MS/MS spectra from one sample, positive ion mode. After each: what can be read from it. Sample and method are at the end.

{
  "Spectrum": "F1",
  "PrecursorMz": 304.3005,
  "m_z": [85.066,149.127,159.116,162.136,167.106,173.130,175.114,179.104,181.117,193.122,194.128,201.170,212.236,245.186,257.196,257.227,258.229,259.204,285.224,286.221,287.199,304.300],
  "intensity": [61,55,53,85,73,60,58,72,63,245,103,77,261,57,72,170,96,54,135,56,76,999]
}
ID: Best ion formula, uncertain: C21H38N+. RT 349 s.

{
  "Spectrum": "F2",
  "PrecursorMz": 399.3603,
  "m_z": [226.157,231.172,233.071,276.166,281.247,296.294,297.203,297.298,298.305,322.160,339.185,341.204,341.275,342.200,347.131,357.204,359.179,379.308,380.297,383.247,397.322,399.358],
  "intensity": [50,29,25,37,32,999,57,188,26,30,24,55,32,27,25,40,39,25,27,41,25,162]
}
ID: Ion C23H47N2O3+, likely [M+H]+ of C23H46N2O3; structure open. This scan alone may not settle the call. Estimated probability 0.77. RT 349 s.
Ranked candidates for C23H46N2O3 [M+H]+: pendecamaine, CCCCCCCCCCCCCCCC(=O)NCCC[N+](C)(C)CC(=O)[O-] (0.44); not listed (0.56)
Peaks: 399.358 = precursor; 296.294 = C19H38NO+

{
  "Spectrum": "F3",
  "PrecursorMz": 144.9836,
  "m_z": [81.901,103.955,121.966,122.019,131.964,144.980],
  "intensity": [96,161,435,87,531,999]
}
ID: Reads as chromium adduct ion (CrC2H7NO3+). This scan alone may not settle the call. Estimated probability 0.84. RT 350 s.

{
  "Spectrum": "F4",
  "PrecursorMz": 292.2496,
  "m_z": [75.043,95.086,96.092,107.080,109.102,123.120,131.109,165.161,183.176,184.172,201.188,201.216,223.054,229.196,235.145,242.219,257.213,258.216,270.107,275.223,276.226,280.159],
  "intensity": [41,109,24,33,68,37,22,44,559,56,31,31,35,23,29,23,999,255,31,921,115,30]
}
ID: Likely the lipid MG 12:0 (C15H30O4, [M+NH4]+). Estimated probability 0.78. RT 351 s.
Peaks: 275.223 = C15H31O4+ loss of NH3; 257.213 = C15H29O3+ loss of H2O + NH3; 183.176 = C12H23O+; 109.102 = C8H13+; 95.086 = C7H11+; 75.043 = C3H7O2+

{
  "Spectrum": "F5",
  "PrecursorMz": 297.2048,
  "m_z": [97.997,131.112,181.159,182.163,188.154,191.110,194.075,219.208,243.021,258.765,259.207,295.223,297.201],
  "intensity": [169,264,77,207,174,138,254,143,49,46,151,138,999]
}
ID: Ion formula C15H30NaO4+; adduct and structure open. This ion alone may not settle the call. RT 353 s.

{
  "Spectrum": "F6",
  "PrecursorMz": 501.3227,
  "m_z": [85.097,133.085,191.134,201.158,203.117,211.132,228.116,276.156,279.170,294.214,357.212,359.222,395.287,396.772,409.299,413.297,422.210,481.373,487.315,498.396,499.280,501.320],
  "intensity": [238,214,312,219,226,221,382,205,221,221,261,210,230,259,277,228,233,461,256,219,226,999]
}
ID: Best ion formula, uncertain: C30H45O6+. This scan alone may not settle the call. Much of the strong signal is not assigned to this ion. RT 355 s.

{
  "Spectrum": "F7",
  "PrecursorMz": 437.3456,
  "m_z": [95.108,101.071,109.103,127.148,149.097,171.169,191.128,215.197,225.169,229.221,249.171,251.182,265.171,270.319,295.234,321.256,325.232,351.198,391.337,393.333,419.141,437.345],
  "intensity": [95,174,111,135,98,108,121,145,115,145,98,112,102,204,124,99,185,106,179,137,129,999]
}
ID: Best ion formula, uncertain: C30H45O2+. This scan alone may not settle the call. Much of the strong signal is not assigned to this ion. RT 355 s.

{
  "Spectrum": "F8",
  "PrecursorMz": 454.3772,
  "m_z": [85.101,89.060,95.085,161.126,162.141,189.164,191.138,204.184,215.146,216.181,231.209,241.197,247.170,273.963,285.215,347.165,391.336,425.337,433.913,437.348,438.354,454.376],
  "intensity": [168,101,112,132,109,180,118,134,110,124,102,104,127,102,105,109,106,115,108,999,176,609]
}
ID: Losses from the precursor: NH3 to 437.348. Small ions: 89.060 C4H9O2+, 85.101 C6H13+. No formula scored well. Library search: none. RT 355 s.

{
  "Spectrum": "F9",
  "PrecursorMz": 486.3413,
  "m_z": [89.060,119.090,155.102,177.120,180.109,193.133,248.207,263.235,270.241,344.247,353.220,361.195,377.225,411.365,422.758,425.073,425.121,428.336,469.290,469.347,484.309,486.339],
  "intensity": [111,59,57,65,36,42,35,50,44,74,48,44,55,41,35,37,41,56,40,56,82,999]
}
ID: Small ions: 89.060 C4H9O2+. Possible markers: 89.060 (polyethylene glycol unit). No formula scored well. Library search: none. RT 355 s.

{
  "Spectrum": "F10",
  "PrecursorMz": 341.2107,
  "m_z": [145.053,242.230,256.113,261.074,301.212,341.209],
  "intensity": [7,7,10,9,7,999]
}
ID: Best ion formula, uncertain: C20H30NaO3+. This scan alone may not settle the call. RT 357 s.

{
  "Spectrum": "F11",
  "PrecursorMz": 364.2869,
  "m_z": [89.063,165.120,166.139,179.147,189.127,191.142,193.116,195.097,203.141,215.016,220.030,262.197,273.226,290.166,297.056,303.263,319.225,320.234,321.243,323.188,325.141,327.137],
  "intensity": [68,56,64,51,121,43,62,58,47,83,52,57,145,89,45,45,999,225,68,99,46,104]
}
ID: Losses from the precursor: C3H9NO2 to 273.226. Candidate ion formulas, none certain: C22H38NO3+, score 0.11. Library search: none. RT 358 s.

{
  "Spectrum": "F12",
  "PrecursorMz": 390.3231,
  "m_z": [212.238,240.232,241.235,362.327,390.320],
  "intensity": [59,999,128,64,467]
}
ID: Ion C21H44NO5+, likely [M+H]+ of C21H43NO5; structure open. Estimated probability 0.82. RT 362 s.
Ranked candidates for C21H43NO5 [M+H]+: CCCCCCCCCCCCN(C=O)CCOCCOCCOCCO (in silico) (0.23); not listed (0.77)
Peaks: 390.320 = precursor; 362.327 = C20H44NO4+ loss of CO; 240.232 = C15H30NO+; 212.238 = C14H30N+

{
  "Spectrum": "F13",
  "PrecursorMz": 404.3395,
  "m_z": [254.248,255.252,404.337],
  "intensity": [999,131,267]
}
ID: Ion C22H46NO5+, likely [M+H]+ of C22H45NO5; structure open. This scan alone may not settle the call. Estimated probability 0.81. RT 365 s.
Ranked candidates for C22H45NO5 [M+H]+: CCCCCCCCCCCCCC(=O)NCCOCCOCCOCCO (in silico) (0.17); not listed (0.83)
Peaks: 404.337 = precursor; 254.248 = C16H32NO+

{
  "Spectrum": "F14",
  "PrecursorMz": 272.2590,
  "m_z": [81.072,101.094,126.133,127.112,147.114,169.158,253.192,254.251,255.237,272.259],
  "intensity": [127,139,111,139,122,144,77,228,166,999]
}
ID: Best ion formula, uncertain: C16H34NO2+. RT 366 s.

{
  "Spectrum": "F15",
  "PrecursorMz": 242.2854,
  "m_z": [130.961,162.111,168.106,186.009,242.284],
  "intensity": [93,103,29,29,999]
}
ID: Best ion formula, uncertain: C16H36N+. This scan alone may not settle the call. RT 368 s.

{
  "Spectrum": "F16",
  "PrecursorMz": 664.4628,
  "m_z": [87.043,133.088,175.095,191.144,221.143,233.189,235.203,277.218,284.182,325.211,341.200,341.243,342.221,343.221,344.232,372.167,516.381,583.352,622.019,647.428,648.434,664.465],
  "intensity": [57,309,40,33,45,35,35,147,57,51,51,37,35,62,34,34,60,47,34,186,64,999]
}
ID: Best ion formula, uncertain: C34H66NO11+. Estimated probability 0.57. RT 369 s.
Peaks: 664.465 = precursor; 647.428 = C34H63O11+ loss of NH3; 342.221 = C25H28N+; 284.182 = C15H26NO4+; 277.218 = C18H29O2+; 235.203 = C16H27O+; 233.189 = C16H25O+; 191.144 = C13H19O+; 175.095 = C8H15O4+; 87.043 = C4H7O2+

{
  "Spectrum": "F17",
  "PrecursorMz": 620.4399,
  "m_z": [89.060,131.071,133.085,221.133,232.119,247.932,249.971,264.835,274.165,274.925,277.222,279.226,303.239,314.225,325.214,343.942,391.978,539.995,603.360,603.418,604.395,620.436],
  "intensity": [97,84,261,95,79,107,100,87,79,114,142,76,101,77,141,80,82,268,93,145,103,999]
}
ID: Losses from the precursor: NH3 to 603.418. Small ions: 89.060 C4H9O2+. Possible markers: 89.060 (polyethylene glycol unit). No formula scored well. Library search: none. RT 372 s.

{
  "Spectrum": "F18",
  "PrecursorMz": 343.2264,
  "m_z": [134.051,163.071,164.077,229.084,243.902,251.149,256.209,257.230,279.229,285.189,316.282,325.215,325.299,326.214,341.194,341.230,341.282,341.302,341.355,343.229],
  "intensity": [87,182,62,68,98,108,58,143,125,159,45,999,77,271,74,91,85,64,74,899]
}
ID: Losses from the precursor: H2O to 325.215. Candidate ion formulas, none certain: C17H31N2O5+, score 0.10. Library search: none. RT 373 s.

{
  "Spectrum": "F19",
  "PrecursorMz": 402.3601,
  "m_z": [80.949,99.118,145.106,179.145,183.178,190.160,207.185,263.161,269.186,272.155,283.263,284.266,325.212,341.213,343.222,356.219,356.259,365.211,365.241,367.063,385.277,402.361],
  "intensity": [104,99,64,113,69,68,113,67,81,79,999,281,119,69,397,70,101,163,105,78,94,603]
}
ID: Ion formula C23H48NO4+; adduct and structure open. This scan alone may not settle the call. RT 374 s.

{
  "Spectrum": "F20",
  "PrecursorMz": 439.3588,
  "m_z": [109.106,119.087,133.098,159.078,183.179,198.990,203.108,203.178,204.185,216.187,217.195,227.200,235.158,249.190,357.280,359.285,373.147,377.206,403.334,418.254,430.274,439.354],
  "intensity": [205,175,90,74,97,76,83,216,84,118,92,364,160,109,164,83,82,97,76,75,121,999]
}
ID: Ion formula C30H47O2+; adduct and structure open. This scan alone may not settle the call. RT 376 s.

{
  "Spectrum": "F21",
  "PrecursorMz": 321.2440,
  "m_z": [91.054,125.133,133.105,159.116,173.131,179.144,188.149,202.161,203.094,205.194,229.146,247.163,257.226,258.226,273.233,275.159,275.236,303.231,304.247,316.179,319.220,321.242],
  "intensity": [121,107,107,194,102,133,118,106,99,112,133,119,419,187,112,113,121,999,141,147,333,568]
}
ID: Best ion formula, uncertain: C20H33O3+. Estimated probability 0.81. RT 377 s.
Peaks: 321.242 = precursor; 303.231 = C20H31O2+ loss of H2O; 275.236 = C19H31O+ loss of CH2O2; 257.226 = C19H29+ loss of CH2O2 + H2O; 205.194 = C15H25+; 179.144 = C12H19O+; 173.131 = C13H17+; 159.116 = C12H15+; 125.133 = C9H17+; 91.054 = C7H7+

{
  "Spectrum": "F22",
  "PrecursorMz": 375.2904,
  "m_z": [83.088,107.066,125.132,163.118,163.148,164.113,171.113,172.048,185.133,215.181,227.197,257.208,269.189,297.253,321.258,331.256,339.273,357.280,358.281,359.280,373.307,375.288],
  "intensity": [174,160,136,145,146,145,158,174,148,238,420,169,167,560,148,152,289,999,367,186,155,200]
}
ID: Best ion formula, uncertain: C24H39O3+. Much of the strong signal is not assigned to this ion. RT 377 s.

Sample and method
Species: Homo sapiens
Mass spectrometer: maXis
Preparation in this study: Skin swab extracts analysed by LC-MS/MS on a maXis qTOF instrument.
Material: skin swab extract
Dataset: skin swabs
Tags: skin swabs, lesions
